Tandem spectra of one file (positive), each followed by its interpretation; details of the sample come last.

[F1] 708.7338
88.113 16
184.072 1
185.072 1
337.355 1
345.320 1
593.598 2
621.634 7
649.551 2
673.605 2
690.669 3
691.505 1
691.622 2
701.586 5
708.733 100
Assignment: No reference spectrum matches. Tentative formulas, best first: C50H94N+ (score 0.24, explains 39%); C45H94N3O2+ (score 0.08, explains 48%). Fragments with one fitting formula: 88.113 C5H14N+. Retention time: 527 s.

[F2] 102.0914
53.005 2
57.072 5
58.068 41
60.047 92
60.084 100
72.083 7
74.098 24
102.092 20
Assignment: Best ion formula, uncertain: C5H12NO+. Retention time: 527 s.

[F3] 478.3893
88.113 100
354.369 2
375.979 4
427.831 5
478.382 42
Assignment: Best ion formula, uncertain: C29H52NO4+. Likely class: Steroids and steroid derivatives. Confidence 0.83. Retention time: 528 s.

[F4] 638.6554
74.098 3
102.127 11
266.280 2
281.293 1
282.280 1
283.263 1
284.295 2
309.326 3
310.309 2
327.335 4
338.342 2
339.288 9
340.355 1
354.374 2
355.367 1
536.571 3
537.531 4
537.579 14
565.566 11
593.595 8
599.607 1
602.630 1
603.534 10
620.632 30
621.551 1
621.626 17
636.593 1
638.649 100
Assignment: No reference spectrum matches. No formula scored well. Precursor loses NH3 to 621.626, C2H7N to 593.595. Fragments with one fitting formula: 102.127 C6H16N+, 74.098 C4H12N+. Retention time: 528 s.

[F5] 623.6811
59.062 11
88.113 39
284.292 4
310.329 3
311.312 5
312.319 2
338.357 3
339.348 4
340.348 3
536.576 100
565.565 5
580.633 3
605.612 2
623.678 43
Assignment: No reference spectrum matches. Tentative formulas, best first: C41H87N2O+ (score 0.13, explains 48%). Fragments with one fitting formula: 88.113 C5H14N+. Retention time: 530 s.

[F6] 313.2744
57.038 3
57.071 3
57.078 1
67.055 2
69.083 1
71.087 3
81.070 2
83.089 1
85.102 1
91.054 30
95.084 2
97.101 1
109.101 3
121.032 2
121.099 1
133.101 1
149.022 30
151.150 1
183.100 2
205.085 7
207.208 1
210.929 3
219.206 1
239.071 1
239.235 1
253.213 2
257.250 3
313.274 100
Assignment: The ion is C19H37O3+. Retention time: 532 s.

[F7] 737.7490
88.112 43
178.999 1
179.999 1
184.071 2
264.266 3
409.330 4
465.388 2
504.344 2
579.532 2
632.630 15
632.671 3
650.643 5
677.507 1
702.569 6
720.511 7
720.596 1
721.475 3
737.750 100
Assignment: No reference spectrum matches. Tentative formulas, best first: C47H97N2O3+ (score 0.21, explains 36%). Fragments with one fitting formula: 88.112 C5H14N+. Retention time: 536 s.

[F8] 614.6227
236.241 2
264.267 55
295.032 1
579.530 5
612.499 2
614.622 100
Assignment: Best ion formula, uncertain: C42H80NO+. This ion alone may not settle the call. Confidence 0.85. Retention time: 538 s.

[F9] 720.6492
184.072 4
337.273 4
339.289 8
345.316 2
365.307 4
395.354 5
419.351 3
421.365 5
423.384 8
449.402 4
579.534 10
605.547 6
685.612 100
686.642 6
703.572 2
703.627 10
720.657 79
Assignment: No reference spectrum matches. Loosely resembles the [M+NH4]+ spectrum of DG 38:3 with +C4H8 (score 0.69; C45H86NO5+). Tentative formulas, best first: C45H86NO5+ (score 0.66, explains 97%). If right, neutral C45H82O5, [M+NH4]+. Precursor loses H2O + NH3 to 685.612. Retention time: 543 s.

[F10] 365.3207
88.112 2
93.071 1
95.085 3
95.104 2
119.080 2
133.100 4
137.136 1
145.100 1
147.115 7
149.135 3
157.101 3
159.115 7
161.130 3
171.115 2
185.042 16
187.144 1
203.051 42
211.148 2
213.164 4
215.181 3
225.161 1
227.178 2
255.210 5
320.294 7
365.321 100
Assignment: Best ion formula, uncertain: C27H41+. This ion alone may not settle the call. Retention time: 545 s.

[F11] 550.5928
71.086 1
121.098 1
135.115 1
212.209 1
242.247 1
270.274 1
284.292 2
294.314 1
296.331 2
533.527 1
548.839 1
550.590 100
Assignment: Peaks explained: 296.331 C20H42N+, 294.314 C20H40N+, 242.247 C15H32NO+. Best ion formula, uncertain: C37H76NO+. Retention time: 545 s.

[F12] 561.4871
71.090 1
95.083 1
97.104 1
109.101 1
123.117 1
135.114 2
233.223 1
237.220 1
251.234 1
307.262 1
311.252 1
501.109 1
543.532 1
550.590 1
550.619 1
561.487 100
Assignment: Best ion formula, uncertain: C36H65O4+. This scan alone may not settle the call. Retention time: 546 s.

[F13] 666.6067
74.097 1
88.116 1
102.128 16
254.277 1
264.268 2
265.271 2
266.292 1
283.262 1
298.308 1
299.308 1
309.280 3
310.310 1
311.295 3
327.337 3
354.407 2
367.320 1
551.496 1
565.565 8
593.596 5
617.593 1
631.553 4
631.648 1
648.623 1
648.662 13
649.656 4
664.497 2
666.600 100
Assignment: Best ion formula, uncertain: C41H80NO5+. This scan alone may not settle the call. Retention time: 546 s.

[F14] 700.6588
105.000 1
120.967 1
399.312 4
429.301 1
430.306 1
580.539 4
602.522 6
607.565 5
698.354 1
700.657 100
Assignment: The ion is C44H87NNaO3+. This ion alone may not settle the call. Retention time: 547 s.

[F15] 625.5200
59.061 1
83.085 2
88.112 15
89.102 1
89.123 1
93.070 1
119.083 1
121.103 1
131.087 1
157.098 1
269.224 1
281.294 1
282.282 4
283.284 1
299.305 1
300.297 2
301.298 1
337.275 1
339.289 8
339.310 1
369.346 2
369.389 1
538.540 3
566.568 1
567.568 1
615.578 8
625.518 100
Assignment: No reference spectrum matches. No formula scored well. Fragments with one fitting formula: 88.112 C5H14N+, 83.085 C6H11+. Retention time: 551 s.

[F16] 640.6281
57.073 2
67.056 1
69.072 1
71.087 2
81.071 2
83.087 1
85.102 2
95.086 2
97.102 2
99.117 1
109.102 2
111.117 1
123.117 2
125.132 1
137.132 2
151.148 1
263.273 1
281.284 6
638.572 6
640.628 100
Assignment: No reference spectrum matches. No formula scored well. Fragments with one fitting formula: 123.117 C9H15+, 109.102 C8H13+, 97.102 C7H13+, 95.086 C7H11+, 85.102 C6H13+. Retention time: 554 s.

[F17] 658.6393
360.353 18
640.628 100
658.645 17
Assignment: Likely inorganic or metal-containing ion. This scan alone may not settle the call. Confidence 0.78. Retention time: 556 s.

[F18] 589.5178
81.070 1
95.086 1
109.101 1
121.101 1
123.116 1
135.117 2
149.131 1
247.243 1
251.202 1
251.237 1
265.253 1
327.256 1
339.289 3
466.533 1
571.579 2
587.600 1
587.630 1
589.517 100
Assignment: Best ion formula, uncertain: C38H69O4+. Confidence 0.60. Retention time: 564 s.

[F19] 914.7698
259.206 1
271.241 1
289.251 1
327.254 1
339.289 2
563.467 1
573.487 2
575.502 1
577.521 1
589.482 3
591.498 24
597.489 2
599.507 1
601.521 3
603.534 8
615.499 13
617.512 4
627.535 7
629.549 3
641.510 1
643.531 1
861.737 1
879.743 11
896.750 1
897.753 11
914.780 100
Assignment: Best ion formula, uncertain: C55H105NNaO7+. This ion alone may not settle the call. Confidence 0.76. Retention time: 567 s.

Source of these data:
Source: Homo sapiens
Medium: delipidated serum DMEM
Strain: Huh7 Lok cell line
Dose: 200 uM
Treatment: oleic acid
Time: 24 h
Material: cells
Method: QTOF positive mode
Genotype: empty vector
Study: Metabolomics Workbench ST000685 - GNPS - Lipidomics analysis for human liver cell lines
Tags: Metabolomics Workbench, ST000685, MS analysis
Accession: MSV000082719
